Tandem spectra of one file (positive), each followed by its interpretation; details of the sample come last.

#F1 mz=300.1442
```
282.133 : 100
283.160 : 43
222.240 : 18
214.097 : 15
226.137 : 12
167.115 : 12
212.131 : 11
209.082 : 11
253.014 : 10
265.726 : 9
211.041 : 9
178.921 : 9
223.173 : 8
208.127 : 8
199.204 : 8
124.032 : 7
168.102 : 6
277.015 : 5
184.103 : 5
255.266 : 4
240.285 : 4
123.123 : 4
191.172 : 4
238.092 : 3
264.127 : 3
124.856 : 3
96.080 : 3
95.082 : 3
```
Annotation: Precursor loses H2O to 282.133, C3H9NO2 to 209.082. By mass alone: 168.102 C9H14NO2+. Elutes at 13.8 min.

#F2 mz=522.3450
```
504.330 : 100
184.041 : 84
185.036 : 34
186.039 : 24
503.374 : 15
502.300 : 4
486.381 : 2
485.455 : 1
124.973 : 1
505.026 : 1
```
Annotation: Tentative composition C26H51NO7P+. The selected precursor is its M+2 isotope peak. Elutes at 6.6 min.

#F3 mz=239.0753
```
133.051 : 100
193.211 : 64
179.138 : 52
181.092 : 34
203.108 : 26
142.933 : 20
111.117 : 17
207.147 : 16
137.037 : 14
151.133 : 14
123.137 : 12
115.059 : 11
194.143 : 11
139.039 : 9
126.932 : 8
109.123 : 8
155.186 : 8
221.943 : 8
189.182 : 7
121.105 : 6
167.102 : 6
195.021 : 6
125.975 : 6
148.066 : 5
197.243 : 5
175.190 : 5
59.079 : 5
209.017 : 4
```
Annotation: By mass alone: 139.039 C7H7O3+. Elutes at 10.1 min.

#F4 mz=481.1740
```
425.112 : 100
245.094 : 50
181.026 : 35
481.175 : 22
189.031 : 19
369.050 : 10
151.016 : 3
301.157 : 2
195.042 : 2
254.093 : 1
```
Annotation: Precursor loses C4H8 to 425.112. Tentative formulas, best first: C20H35O9P2+ (100% of fragment height); C25H31NaO6P+ (100% of fragment height). Elutes at 2.5 min.

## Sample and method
Instrument: LTQ Velos ETD
Sample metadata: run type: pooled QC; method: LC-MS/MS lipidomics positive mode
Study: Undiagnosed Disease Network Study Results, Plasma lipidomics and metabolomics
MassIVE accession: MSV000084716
